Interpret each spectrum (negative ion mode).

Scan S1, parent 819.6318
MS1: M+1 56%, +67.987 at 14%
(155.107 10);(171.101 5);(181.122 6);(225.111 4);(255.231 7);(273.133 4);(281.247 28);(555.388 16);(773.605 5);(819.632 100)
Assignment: Tentative composition C49H87O9-. Retention time: 7.2 min. CE 35.
Peak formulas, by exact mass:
  819.632 precursor
  555.388 C31H55O8-
  281.247 C18H33O2-
  273.133 C13H21O6-
  255.231 C16H31O2-
  225.111 C12H17O4-
  181.122 C11H17O2-
  171.101 C9H15O3-
  155.107 C9H15O2-

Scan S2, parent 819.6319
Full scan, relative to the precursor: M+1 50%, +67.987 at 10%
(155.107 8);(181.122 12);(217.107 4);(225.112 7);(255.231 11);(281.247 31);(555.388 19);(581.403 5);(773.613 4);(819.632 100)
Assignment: Tentative composition C49H87O9-. Retention time: 7.1 min. CE 35.
Peak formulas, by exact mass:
  819.632 precursor
  581.403 C33H57O8-
  555.388 C31H55O8-
  281.247 C18H33O2-
  255.231 C16H31O2-
  225.112 C12H17O4-
  217.107 C10H17O5-
  181.122 C11H17O2-
  155.107 C9H15O2-

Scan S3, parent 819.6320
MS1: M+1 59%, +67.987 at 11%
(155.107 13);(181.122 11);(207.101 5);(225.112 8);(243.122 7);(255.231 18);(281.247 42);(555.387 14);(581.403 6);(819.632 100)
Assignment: Tentative composition C49H87O9-. Retention time: 7.2 min. CE 35.
Peak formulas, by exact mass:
  819.632 precursor
  581.403 C33H57O8-
  555.387 C31H55O8-
  281.247 C18H33O2-
  255.231 C16H31O2-
  243.122 C12H19O5-
  225.112 C12H17O4-
  207.101 C12H15O3-
  181.122 C11H17O2-
  155.107 C9H15O2-

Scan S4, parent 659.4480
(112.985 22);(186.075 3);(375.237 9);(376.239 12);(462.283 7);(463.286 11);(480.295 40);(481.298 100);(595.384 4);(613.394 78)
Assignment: Tentative composition C37H64NaO8-. This ion alone may not settle the call. Some main peaks are unassigned, so the spectrum may be mixed. The spectrum may be mixed. Retention time: 7.3 min. CE 35.

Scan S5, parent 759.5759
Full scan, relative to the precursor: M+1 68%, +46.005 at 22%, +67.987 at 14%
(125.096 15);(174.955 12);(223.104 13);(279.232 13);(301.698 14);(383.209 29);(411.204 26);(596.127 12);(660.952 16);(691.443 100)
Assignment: Tentative composition C46H79O8-. This scan alone may not settle the call. Some main peaks are unassigned, so the spectrum may be mixed. Retention time: 7.0 min. CE 35.

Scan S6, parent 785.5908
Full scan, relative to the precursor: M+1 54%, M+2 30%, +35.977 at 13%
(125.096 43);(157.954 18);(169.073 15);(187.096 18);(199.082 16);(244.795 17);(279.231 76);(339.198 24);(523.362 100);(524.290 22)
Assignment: Tentative composition C48H81O8-. Retention time: 7.1 min. CE 35.
Peak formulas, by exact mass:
  523.362 C30H51O7-
  279.231 C18H31O2-
  199.082 C6H15O7-
  187.096 C9H15O4-
  125.096 C8H13O-

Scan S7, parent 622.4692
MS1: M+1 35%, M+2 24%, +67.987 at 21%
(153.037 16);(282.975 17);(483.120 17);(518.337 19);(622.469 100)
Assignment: Tentative composition C36H64NO7-. This scan alone may not settle the call. Retention time: 7.2 min. CE 35.

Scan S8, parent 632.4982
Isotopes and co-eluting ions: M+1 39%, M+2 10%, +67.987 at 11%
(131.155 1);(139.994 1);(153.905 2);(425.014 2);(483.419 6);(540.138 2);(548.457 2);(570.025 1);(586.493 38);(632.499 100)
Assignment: Losses from the precursor: CH2O2 to 586.493. Ranked ion formulas (unconfirmed): C37H66N3O5- (60% of fragment height). Retention time: 7.2 min. CE 35.

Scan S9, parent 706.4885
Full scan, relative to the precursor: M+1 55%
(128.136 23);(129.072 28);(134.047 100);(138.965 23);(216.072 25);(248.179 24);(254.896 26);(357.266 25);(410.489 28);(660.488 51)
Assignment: Tentative composition C41H64N5O5-. Retention time: 7.3 min. CE 35.
Structure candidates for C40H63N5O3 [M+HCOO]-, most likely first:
  0.22 adenosylhopane, CC(CCC1OC(n2cnc3c(N)ncnc32)C(O)C1O)C1CCC2(C)C1CCC1(C)C2CCC2C3(C)CCCC(C)(C)C3CCC21C
  0.78 something else
Peak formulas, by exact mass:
  660.488 C40H62N5O3-
  216.072 C6H10N5O4-
  134.047 C5H4N5-

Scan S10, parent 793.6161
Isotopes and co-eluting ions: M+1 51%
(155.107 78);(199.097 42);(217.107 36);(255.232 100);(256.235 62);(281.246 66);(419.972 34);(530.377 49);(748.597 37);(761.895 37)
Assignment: Tentative composition C47H85O9-. Retention time: 7.1 min. CE 35.
Peak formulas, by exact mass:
  281.246 C18H33O2-
  255.232 C16H31O2-
  217.107 C10H17O5-
  199.097 C10H15O4-
  155.107 C9H15O2-

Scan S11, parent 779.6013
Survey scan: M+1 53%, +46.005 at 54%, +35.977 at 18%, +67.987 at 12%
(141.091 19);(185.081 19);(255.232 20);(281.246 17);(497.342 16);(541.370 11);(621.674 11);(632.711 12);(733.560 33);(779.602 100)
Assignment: Tentative composition C46H83O9-. Retention time: 7.1 min. CE 35.
Peak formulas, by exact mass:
  779.602 precursor
  733.560 C44H77O8-
  541.370 C30H53O8-
  497.342 C28H49O7-
  281.246 C18H33O2-
  255.232 C16H31O2-
  185.081 C9H13O4-
  141.091 C8H13O2-

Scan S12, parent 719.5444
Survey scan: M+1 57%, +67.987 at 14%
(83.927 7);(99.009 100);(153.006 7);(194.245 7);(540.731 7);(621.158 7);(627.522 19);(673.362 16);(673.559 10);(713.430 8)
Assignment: Tentative composition C43H75O8-. Retention time: 7.3 min. CE 35.
Peak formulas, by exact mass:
  627.522 C37H71O7-
  99.009 C4H3O3-

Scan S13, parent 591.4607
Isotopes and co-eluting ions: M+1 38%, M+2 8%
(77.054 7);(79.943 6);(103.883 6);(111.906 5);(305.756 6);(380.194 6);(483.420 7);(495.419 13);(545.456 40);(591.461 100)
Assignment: Tentative composition C36H63O6-. This scan alone may not settle the call. Retention time: 7.3 min. CE 35.
Peak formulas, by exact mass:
  591.461 precursor
  545.456 C35H61O4-
  495.419 C34H55O2-
  483.420 C33H55O2-

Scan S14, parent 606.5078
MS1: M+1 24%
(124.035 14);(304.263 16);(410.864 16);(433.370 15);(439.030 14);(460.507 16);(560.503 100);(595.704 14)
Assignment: Tentative composition C37H68NO5-. Retention time: 7.2 min. CE 35.
Peak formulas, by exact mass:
  560.503 C36H66NO3-
  433.370 C28H49O3-
  304.263 C20H34NO-

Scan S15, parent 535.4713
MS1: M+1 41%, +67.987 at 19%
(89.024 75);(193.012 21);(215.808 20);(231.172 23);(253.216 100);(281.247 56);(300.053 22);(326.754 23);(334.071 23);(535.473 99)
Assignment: Tentative composition C34H63O4-. Retention time: 7.0 min. CE 35.
Structure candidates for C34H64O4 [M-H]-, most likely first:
  0.10 3-[(Z)-hexadec-9-enoyl]oxyoctadecanoic acid, CCCCCCC=CCCCCCCCC(=O)OC(CCCCCCCCCCCCCCC)CC(=O)O
  0.04 4-[(Z)-hexadec-9-enoyl]oxyoctadecanoic acid, CCCCCCC=CCCCCCCCC(=O)OC(CCCCCCCCCCCCCC)CCC(=O)O
  0.04 3-[(Z)-octadec-9-enoyl]oxyhexadecanoic acid, CCCCCCCCC=CCCCCCCCC(=O)OC(CCCCCCCCCCCCC)CC(=O)O
  0.04 5-(9Z-hexadecenoyloxy)-octadecanoate, CCCCCCC=CCCCCCCCC(=O)OC(CCCCCCCCCCCCC)CCCC(=O)O
  0.03 9-[(Z)-octadec-9-enoyl]oxyhexadecanoic acid, CCCCCCCCC=CCCCCCCCC(=O)OC(CCCCCCC)CCCCCCCC(=O)O
  0.75 something else
Peak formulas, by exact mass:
  535.473 precursor
  281.247 C18H33O2-
  253.216 C16H29O2-
  89.024 C3H5O3-

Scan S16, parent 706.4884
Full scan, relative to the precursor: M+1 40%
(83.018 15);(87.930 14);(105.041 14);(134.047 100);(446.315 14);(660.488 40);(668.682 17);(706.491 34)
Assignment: Tentative composition C41H64N5O5-. This scan alone may not settle the call. Retention time: 7.2 min. CE 35.
Structure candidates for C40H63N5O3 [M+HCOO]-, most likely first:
  0.22 adenosylhopane, CC(CCC1OC(n2cnc3c(N)ncnc32)C(O)C1O)C1CCC2(C)C1CCC1(C)C2CCC2C3(C)CCCC(C)(C)C3CCC21C
  0.07 CC(CCC1OC(n2cnc3c(N)ncnc32)C(O)C1O)C1CC2CCC3(C)C(CCC4C5(C)CCCC(C)(C)C5CCC43C)C2(C)C1
  0.71 something else
Peak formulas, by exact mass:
  706.491 precursor
  660.488 C40H62N5O3-
  134.047 C5H4N5-

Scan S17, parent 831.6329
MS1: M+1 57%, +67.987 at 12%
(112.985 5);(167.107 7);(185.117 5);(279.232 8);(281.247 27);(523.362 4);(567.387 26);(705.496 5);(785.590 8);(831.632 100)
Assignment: Tentative composition C50H87O9-. Retention time: 7.1 min. CE 35.
Peak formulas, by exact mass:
  831.632 precursor
  785.590 C48H81O8-
  705.496 C41H69O9-
  567.387 C32H55O8-
  523.362 C30H51O7-
  281.247 C18H33O2-
  279.232 C18H31O2-
  185.117 C10H17O3-
  167.107 C10H15O2-

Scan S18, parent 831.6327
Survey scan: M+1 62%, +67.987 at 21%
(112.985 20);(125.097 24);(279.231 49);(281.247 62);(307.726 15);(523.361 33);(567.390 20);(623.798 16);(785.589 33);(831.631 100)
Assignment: Tentative composition C50H87O9-. Retention time: 7.0 min. CE 35.
Peak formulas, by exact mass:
  831.631 precursor
  785.589 C48H81O8-
  567.390 C32H55O8-
  523.361 C30H51O7-
  281.247 C18H33O2-
  279.231 C18H31O2-
  125.097 C8H13O-

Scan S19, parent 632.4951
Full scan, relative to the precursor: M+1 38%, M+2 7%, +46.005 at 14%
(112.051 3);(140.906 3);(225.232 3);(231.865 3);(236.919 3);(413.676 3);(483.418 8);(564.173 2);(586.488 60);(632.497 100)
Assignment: Losses from the precursor: CH2O2 to 586.488. Ranked ion formulas (unconfirmed): C37H66N3O5- (63% of fragment height). Retention time: 7.1 min. CE 35.

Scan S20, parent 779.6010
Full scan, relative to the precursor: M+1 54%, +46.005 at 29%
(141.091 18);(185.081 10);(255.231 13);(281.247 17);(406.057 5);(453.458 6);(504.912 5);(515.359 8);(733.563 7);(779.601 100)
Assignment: Tentative composition C46H83O9-. Retention time: 7.0 min. CE 35.
Peak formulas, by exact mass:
  779.601 precursor
  733.563 C44H77O8-
  515.359 C28H51O8-
  281.247 C18H33O2-
  255.231 C16H31O2-
  185.081 C9H13O4-
  141.091 C8H13O2-

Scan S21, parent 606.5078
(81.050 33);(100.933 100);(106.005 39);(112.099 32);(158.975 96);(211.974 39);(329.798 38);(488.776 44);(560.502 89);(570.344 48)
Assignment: Tentative composition C37H68NO5-. Some main peaks are unassigned, so the spectrum may be mixed. The spectrum may be mixed. Retention time: 7.3 min. CE 35.

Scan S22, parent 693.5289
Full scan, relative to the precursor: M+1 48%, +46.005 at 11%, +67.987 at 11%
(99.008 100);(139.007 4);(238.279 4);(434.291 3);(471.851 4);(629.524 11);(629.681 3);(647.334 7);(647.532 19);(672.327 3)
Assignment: Likely formula C41H74O8 ([M-H]-, ion C41H73O8-). This scan alone may not settle the call. Retention time: 7.3 min. CE 35.
Peak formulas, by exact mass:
  99.008 C4H3O3-

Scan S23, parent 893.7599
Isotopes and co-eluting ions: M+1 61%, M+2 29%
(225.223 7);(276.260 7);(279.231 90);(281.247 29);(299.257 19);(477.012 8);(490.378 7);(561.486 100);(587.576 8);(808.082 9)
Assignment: Tentative composition C58H101O6-. Retention time: 7.1 min. CE 35.
Peak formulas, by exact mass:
  587.576 C40H75O2-
  561.486 C36H65O4-
  299.257 C18H35O3-
  281.247 C18H33O2-
  279.231 C18H31O2-
  225.223 C15H29O-

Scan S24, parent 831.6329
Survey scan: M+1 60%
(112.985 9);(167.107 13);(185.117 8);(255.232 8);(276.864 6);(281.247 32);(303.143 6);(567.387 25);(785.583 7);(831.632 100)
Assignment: Tentative composition C50H87O9-. Retention time: 7.2 min. CE 35.
Peak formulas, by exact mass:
  831.632 precursor
  785.583 C48H81O8-
  567.387 C32H55O8-
  303.143 C14H23O7-
  281.247 C18H33O2-
  255.232 C16H31O2-
  185.117 C10H17O3-
  167.107 C10H15O2-

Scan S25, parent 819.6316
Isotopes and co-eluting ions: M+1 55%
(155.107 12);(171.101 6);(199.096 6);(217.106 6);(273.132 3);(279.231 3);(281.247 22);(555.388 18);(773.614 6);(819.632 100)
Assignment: Tentative composition C49H87O9-. Retention time: 7.0 min. CE 35.
Peak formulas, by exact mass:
  819.632 precursor
  555.388 C31H55O8-
  281.247 C18H33O2-
  279.231 C18H31O2-
  273.132 C13H21O6-
  217.106 C10H17O5-
  199.096 C10H15O4-
  171.101 C9H15O3-
  155.107 C9H15O2-

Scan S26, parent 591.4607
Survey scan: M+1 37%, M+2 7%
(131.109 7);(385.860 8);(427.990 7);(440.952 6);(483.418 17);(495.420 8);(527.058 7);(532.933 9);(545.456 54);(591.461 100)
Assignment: Tentative composition C36H63O6-. This scan alone may not settle the call. Retention time: 7.1 min. CE 35.
Peak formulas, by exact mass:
  591.461 precursor
  545.456 C35H61O4-
  495.420 C34H55O2-
  483.418 C33H55O2-

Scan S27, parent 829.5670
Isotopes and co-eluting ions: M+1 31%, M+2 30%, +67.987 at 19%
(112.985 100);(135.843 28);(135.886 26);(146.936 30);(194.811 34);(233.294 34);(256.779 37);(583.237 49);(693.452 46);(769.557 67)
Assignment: Tentative composition C42H83N2NaO10P-. This ion alone may not settle the call. Retention time: 7.1 min. CE 35.

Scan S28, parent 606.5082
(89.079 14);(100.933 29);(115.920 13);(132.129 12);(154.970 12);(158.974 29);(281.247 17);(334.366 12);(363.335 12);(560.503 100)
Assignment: Ion formula C37H68NO5-; adduct and structure open. Retention time: 7.0 min. CE 35.

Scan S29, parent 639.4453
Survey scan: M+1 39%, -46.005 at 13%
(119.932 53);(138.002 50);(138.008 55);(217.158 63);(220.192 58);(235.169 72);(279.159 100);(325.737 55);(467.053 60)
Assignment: Tentative composition C36H63O9-. This scan alone may not settle the call. Some main peaks are unassigned, so the spectrum may be mixed. Retention time: 7.0 min. CE 35.

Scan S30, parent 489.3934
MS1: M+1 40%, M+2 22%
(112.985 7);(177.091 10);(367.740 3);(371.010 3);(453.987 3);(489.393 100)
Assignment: Tentative composition C31H53O4-. Retention time: 7.2 min. CE 35.

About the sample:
MS platform: Obitrap ID-X Tribrid
Run type: pooled QC
Method: HILIC, negative ESI, metabolomics
This injection: material: Bone
Project: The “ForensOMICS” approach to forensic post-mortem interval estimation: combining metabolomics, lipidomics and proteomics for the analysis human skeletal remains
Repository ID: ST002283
